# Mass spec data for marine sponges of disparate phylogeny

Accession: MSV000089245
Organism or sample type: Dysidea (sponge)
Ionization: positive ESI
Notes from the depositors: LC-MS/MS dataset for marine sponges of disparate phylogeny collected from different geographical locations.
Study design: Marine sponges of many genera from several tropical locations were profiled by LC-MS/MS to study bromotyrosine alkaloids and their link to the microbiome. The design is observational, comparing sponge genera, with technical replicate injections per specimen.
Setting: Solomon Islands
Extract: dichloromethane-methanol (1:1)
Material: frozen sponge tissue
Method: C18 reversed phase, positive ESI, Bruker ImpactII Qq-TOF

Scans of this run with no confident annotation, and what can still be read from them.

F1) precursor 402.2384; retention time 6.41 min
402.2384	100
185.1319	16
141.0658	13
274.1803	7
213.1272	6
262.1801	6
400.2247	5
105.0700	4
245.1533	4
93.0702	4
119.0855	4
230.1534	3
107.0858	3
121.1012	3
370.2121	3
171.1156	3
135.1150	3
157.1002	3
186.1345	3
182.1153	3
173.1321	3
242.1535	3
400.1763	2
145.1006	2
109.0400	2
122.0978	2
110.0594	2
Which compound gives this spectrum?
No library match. Candidate ion formulas, none certain: C22H32N3O4+ 0.20. Precursor loses CH4O to 370.2121. By mass alone: 173.1321 C13H17+, 157.1002 C12H13+, 145.1006 C11H13+, 141.0658 C6H9N2O2+, 119.0855 C9H11+, 109.0400 C5H5N2O+, 107.0858 C8H11+, 105.0700 C8H9+, 93.0702 C7H9+.

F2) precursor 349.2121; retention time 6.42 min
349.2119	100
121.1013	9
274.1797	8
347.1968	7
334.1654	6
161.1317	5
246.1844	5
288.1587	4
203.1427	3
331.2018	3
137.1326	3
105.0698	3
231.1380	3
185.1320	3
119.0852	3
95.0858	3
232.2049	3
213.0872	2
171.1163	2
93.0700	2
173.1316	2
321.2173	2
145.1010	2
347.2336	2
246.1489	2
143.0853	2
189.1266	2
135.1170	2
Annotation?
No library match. Candidate ion formulas, none certain: C19H29N2O4+ 0.89. Top candidate: [M+H]+ of C19H28N2O4. Under C19H29N2O4+: main product ions: 331.2018 C19H27N2O3+, 321.2173 C18H29N2O3+, 288.1587 C17H22NO3+, 274.1797 C17H24NO2+, 246.1844 C16H24NO+, 246.1489 C15H20NO2+, 232.2049 C16H26N+, 231.1380 C15H19O2+, 213.0872 C9H13N2O4+, 203.1427 C14H19O+, 189.1266 C13H17O+, 185.1320 C14H17+, 173.1316 C13H17+, 171.1163 C13H15+, 161.1317 C12H17+, 145.1010 C11H13+, 143.0853 C11H11+, 137.1326 C10H17+, 119.0852 C9H11+, 105.0698 C8H9+, 95.0858 C7H11+, 93.0700 C7H9+. Precursor loses H2O to 331.2018, CO to 321.2173, C2H5NO2 to 274.1797.

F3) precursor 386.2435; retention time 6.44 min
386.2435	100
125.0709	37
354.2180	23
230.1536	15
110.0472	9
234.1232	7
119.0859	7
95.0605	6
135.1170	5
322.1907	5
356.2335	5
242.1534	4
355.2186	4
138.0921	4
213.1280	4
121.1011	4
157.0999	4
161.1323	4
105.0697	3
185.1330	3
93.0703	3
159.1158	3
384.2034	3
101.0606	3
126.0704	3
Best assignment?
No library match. Candidate ion formulas, none certain: C22H32N3O3+ 0.45. Precursor loses CH2O to 356.2335, CH4O to 354.2180. By mass alone: 161.1323 C12H17+, 159.1158 C12H15+, 125.0709 C6H9N2O+, 119.0859 C9H11+, 105.0697 C8H9+, 95.0605 C5H7N2+, 93.0703 C7H9+.

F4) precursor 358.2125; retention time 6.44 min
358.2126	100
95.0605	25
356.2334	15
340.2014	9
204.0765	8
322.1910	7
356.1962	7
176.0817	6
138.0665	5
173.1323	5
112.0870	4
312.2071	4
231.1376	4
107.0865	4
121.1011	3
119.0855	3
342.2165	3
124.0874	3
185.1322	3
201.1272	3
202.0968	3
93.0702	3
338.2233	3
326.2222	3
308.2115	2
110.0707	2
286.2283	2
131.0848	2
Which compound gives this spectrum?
Best ion formula, uncertain: C20H28N3O3+. Estimated probability 0.65.
Assigned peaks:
93.0702 C7H9+
95.0605 C5H7N2+
110.0707 C5H8N3+
112.0870 C5H10N3+
119.0855 C9H11+
124.0874 C6H10N3+
131.0848 C10H11+
138.0665 C6H8N3O+
173.1323 C13H17+
176.0817 C9H10N3O+
185.1322 C14H17+
201.1272 C14H17O+
202.0968 C11H12N3O+
204.0765 C10H10N3O2+
231.1376 C15H19O2+
286.2283 C18H28N3+ (loss of C2O3)
312.2071 C19H26N3O+ (loss of CH2O2)
322.1910 C20H24N3O+ (loss of 2 H2O)
340.2014 C20H26N3O2+ (loss of H2O)
358.2126 C20H28N3O3+ (precursor)

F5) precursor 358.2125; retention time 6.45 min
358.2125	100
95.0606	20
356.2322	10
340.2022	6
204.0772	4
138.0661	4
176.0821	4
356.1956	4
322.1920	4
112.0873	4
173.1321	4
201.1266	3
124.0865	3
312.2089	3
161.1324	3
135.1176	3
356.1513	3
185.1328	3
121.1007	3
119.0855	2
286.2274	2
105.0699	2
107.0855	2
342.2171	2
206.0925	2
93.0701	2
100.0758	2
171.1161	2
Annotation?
Best ion formula, uncertain: C20H28N3O3+. Estimated probability 0.65.
Assigned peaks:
93.0701 C7H9+
95.0606 C5H7N2+
100.0758 C5H10NO+
105.0699 C8H9+
107.0855 C8H11+
112.0873 C5H10N3+
119.0855 C9H11+
124.0865 C6H10N3+
138.0661 C6H8N3O+
161.1324 C12H17+
171.1161 C13H15+
173.1321 C13H17+
176.0821 C9H10N3O+
185.1328 C14H17+
201.1266 C14H17O+
204.0772 C10H10N3O2+
206.0925 C10H12N3O2+
286.2274 C18H28N3+ (loss of C2O3)
322.1920 C20H24N3O+ (loss of 2 H2O)
340.2022 C20H26N3O2+ (loss of H2O)
358.2125 C20H28N3O3+ (precursor)

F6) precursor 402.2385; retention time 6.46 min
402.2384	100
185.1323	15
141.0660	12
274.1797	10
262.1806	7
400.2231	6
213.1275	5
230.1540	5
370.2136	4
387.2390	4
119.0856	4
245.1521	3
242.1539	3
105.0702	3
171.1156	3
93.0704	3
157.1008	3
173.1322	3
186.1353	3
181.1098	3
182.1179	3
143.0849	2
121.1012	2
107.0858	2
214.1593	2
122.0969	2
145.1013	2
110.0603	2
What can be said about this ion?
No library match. Candidate ion formulas, none certain: C22H32N3O4+ 0.41. Precursor loses CH4O to 370.2136. By mass alone: 173.1322 C13H17+, 157.1008 C12H13+, 145.1013 C11H13+, 143.0849 C11H11+, 122.0969 C8H12N+, 119.0856 C9H11+, 110.0603 C6H8NO+, 107.0858 C8H11+, 105.0702 C8H9+, 93.0704 C7H9+.

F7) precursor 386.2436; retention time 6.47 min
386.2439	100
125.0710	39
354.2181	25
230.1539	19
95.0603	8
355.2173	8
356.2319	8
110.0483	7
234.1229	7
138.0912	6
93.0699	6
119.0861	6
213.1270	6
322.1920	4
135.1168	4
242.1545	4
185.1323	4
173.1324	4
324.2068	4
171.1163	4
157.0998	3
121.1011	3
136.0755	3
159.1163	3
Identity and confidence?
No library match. Candidate ion formulas, none certain: C22H32N3O3+ 0.29. Precursor loses CH2O to 356.2319, CH4O to 354.2181. By mass alone: 173.1324 C13H17+, 171.1163 C13H15+, 159.1163 C12H15+, 138.0912 C8H12NO+, 136.0755 C8H10NO+, 125.0710 C6H9N2O+, 119.0861 C9H11+, 95.0603 C5H7N2+, 93.0699 C7H9+.

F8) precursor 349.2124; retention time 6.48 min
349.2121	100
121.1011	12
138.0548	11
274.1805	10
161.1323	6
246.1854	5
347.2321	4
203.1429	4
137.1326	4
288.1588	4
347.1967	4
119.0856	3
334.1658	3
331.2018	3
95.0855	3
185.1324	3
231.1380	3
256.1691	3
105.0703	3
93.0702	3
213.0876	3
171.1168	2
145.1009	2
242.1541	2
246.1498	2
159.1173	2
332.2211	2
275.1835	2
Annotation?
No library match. Candidate ion formulas, none certain: C19H29N2O4+ 0.83. Top candidate: [M+H]+ of C19H28N2O4. Under C19H29N2O4+: main product ions: 331.2018 C19H27N2O3+, 288.1588 C17H22NO3+, 274.1805 C17H24NO2+, 256.1691 C17H22NO+, 246.1854 C16H24NO+, 242.1541 C16H20NO+, 231.1380 C15H19O2+, 213.0876 C9H13N2O4+, 203.1429 C14H19O+, 185.1324 C14H17+, 171.1168 C13H15+, 161.1323 C12H17+, 159.1173 C12H15+, 145.1009 C11H13+, 138.0548 C7H8NO2+, 137.1326 C10H17+, 119.0856 C9H11+, 105.0703 C8H9+, 95.0855 C7H11+, 93.0702 C7H9+. Precursor loses H2O to 331.2018, C2H5NO2 to 274.1805.
